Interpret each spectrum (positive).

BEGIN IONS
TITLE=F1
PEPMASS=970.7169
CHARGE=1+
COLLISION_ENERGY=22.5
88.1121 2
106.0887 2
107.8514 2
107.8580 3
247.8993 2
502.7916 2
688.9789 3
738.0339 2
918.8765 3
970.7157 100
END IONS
Composition C52H101NNaO13+; not identified further. Another ion of the same compound would help confirm this. RT 10.7 min.

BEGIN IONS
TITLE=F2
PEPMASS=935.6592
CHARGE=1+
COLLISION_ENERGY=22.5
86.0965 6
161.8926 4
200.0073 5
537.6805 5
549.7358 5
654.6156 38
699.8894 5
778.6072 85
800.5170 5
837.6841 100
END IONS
Precursor loses H3PO4 to 837.6841. Small ions: 86.0965 C5H12N+. RT 10.7 min.

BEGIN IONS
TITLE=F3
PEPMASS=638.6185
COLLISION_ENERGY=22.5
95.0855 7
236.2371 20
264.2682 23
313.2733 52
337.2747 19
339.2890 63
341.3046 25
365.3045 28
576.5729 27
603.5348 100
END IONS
Small ions: 95.0855 C7H11+. The spectrum may be mixed. RT 10.7 min.

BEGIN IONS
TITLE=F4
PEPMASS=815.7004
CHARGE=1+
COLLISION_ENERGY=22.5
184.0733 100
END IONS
Likely formula C47H95N2O6P ([M+H]+, ion C47H96N2O6P+). RT 10.7 min.
Peaks:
184.0733 C5H15NO4P+

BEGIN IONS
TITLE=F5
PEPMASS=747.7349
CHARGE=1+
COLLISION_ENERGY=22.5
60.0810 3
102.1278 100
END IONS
Ranked ion formulas (unconfirmed): C48H95N2O3+ (score 0.45, explains 86%). Small ions: 102.1278 C6H16N+. RT 10.7 min.

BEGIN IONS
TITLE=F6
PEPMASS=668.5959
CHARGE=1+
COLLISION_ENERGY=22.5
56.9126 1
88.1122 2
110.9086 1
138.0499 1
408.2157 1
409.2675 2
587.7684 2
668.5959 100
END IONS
Composition C42H79NNaO3+; not identified further. Another ion of the same compound would help confirm this. RT 10.7 min.

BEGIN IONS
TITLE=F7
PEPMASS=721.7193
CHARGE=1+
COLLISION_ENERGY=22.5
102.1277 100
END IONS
Ranked ion formulas (unconfirmed): C46H93N2O3+ (score 0.55, explains 80%). The first would be C46H92N2O3 as [M+H]+. Small ions: 102.1277 C6H16N+. RT 10.8 min.

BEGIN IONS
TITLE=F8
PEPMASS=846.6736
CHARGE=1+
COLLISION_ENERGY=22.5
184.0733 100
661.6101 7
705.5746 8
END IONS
Tentative composition C49H94NNaO6P+. Another ion of the same compound would help confirm this. RT 10.8 min.

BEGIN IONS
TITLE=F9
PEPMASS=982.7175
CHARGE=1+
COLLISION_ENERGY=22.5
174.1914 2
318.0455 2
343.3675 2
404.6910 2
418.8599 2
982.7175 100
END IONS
Composition C53H101NNaO13+; not identified further. Another ion of the same compound would help confirm this. RT 10.8 min.

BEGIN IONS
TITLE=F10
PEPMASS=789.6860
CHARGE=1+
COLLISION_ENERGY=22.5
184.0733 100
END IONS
Likely formula C45H93N2O6P ([M+H]+, ion C45H94N2O6P+). This scan alone may not settle the call. RT 10.8 min.
Peaks:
184.0733 C5H15NO4P+

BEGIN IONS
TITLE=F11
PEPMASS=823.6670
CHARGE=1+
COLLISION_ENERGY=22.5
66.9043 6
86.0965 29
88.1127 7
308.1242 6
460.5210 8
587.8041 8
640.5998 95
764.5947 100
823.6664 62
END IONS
Likely formula C46H93N2O6P ([M+Na]+, ion C46H93N2NaO6P+). RT 10.8 min.
Peaks:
86.0965 C5H12N+
88.1127 C5H14N+
764.5947 C43H84NNaO6P+
823.6664 C46H93N2NaO6P+ (precursor)

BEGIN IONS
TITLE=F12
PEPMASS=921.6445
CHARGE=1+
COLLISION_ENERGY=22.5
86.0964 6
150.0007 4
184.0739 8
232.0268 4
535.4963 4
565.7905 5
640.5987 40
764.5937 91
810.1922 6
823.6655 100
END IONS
Precursor loses H3PO4 to 823.6655. Small ions: 86.0964 C5H12N+. RT 10.8 min.

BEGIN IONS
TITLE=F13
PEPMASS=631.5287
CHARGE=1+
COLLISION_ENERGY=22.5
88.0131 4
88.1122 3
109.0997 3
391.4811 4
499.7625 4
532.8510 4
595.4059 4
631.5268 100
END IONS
Composition C38H72NaO5+; not identified further. Another ion of the same compound would help confirm this. RT 10.9 min.

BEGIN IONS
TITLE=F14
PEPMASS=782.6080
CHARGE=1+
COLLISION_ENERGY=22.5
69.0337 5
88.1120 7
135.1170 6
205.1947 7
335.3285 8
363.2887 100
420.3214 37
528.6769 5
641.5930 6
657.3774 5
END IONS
Tentatively the lipid PE O-40:4 (C45H84NO7P, [M+H]+). RT 10.9 min.
Peaks:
69.0337 C4H5O+
88.1120 C5H14N+
135.1170 C10H15+
205.1947 C15H25+
363.2887 C23H39O3+
420.3214 C22H47NO4P+

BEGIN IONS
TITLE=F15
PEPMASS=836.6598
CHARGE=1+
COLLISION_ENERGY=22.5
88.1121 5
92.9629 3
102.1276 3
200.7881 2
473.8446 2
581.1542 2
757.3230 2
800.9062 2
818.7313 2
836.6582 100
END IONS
Composition C47H91NNaO9+; not identified further. Another ion of the same compound would help confirm this. RT 10.9 min.

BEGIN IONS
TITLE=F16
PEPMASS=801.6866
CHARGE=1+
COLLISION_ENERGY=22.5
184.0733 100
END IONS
Likely formula C46H93N2O6P ([M+H]+, ion C46H94N2O6P+). RT 10.9 min.
Peaks:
184.0733 C5H15NO4P+

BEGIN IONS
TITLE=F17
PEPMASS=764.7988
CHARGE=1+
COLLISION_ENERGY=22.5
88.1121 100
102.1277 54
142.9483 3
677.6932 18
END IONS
Small ions: 102.1277 C6H16N+, 88.1121 C5H14N+. RT 10.9 min.

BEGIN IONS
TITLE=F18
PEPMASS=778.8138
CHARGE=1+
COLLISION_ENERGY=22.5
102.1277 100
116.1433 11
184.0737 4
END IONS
Small ions: 116.1433 C7H18N+, 102.1277 C6H16N+. RT 10.9 min.

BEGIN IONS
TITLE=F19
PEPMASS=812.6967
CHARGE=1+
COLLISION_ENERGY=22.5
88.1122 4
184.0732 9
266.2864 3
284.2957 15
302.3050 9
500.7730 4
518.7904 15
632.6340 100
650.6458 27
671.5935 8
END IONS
Tentatively the lipid HexCer 42:1;O2 (C48H93NO8, [M+H]+). RT 11.0 min.
Peaks:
284.2957 C18H38NO+
302.3050 C18H40NO2+
632.6340 C42H82NO2+
650.6458 C42H84NO3+

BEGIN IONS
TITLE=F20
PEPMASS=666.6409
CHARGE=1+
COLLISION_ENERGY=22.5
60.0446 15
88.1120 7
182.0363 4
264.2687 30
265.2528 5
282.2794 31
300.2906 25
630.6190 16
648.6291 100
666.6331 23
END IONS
Tentatively the lipid Cer 42:1;O3 (C42H83NO4, [M+H]+). RT 11.0 min.
Peaks:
60.0446 C2H6NO+
88.1120 C5H14N+
264.2687 C18H34N+
265.2528 C18H33O+
282.2794 C18H36NO+
300.2906 C18H38NO2+
630.6190 C42H80NO2+
648.6291 C42H82NO3+
666.6331 C42H84NO4+ (precursor)

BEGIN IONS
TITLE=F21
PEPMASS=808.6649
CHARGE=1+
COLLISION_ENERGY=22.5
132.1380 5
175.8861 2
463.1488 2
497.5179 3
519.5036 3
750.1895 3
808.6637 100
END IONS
Likely the lipid HexCer 40:0;O2 (C46H91NO8, [M+Na]+). Another ion of the same compound would help confirm this. RT 11.0 min.
Peaks:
132.1380 C7H18NO+
808.6637 C46H91NNaO8+ (precursor)

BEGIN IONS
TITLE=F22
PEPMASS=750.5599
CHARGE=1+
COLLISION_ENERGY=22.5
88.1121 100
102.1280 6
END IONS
Small ions: 102.1280 C6H16N+, 88.1121 C5H14N+. RT 11.0 min.

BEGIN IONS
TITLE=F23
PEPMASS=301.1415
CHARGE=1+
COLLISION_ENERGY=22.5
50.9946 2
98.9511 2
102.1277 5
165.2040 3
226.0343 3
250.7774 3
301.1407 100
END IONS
Composition C16H22NaO4+; not identified further. Another ion of the same compound would help confirm this. RT 11.0 min.

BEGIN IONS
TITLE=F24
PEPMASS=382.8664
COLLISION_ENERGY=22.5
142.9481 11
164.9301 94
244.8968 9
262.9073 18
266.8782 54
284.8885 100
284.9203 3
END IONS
Reads as inorganic or metal-containing ion. RT 11.0 min.

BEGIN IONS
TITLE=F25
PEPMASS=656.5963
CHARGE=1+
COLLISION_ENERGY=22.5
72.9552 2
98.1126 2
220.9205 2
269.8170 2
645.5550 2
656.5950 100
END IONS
Composition C41H79NNaO3+; not identified further. Another ion of the same compound would help confirm this. RT 11.0 min.

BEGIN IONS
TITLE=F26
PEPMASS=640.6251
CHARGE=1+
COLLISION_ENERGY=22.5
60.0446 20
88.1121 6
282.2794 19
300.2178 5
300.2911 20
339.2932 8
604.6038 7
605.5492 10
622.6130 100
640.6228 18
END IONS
Likely the lipid Cer 40:0;O3 (C40H81NO4, [M+H]+). RT 11.0 min.
Peaks:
60.0446 C2H6NO+
88.1121 C5H14N+
282.2794 C18H36NO+
300.2911 C18H38NO2+
604.6038 C40H78NO2+
622.6130 C40H80NO3+
640.6228 C40H82NO4+ (precursor)

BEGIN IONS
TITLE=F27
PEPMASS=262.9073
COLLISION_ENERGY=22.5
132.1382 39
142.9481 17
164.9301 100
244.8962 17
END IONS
Reads as inorganic or metal-containing ion. RT 11.0 min.

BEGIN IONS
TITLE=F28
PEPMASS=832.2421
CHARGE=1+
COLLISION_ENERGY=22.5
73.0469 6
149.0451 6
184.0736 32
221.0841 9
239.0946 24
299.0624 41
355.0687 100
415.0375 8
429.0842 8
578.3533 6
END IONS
Reads as siloxane background ion. RT 11.0 min.

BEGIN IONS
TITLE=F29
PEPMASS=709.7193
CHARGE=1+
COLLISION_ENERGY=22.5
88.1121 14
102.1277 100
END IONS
Ranked ion formulas (unconfirmed): C45H93N2O3+ (score 0.56, explains 72%). The first would be C45H92N2O3 as [M+H]+. Assuming C45H93N2O3+: main product ions: 102.1277 C6H16N+, 88.1121 C5H14N+. RT 11.1 min.

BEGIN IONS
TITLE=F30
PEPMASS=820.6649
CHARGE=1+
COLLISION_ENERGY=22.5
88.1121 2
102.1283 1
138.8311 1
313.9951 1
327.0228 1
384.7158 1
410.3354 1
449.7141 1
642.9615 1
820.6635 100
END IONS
Composition C47H91NNaO8+; not identified further. Another ion of the same compound would help confirm this. RT 11.1 min.

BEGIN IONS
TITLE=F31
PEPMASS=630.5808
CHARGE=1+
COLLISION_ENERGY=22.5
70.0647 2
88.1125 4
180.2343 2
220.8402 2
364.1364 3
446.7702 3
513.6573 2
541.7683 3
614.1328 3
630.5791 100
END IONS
Composition C39H77NNaO3+; not identified further. Another ion of the same compound would help confirm this. RT 11.1 min.

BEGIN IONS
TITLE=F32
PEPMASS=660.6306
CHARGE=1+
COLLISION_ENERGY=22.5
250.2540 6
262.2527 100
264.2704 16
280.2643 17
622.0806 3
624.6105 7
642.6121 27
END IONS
Tentatively the lipid Cer 43:3;O2 (C43H81NO3, [M+H]+). RT 11.1 min.
Peaks:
250.2540 C17H32N+
262.2527 C18H32N+
280.2643 C18H34NO+
624.6105 C43H78NO+

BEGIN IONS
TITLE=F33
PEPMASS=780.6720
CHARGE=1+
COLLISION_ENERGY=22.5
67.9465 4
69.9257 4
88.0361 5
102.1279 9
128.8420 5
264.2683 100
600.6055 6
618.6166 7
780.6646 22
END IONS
Likely formula C47H91NO8 ([M+H-H2O]+, ion C47H90NO7+). RT 11.1 min.
Peaks:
102.1279 C6H16N+
264.2683 C18H34N+
600.6055 C41H78NO+
618.6166 C41H80NO2+
780.6646 C47H90NO7+ (precursor)

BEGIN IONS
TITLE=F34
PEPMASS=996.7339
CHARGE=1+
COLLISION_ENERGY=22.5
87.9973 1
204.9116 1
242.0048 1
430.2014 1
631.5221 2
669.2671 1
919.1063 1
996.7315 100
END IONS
Composition C54H103NNaO13+; not identified further. Another ion of the same compound would help confirm this. RT 11.1 min.

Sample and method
Organism or sample type: Homo sapiens
Acquired on: Thermo Q Exactive Orbitrap
Treatment: untreated control
Time: 24 h
Strain: HepG2
Material: HepG2 cells
Method: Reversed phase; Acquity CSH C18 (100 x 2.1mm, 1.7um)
Sample: variable: Control
Dataset: Monophasic lipidomics extraction in cancer cell line
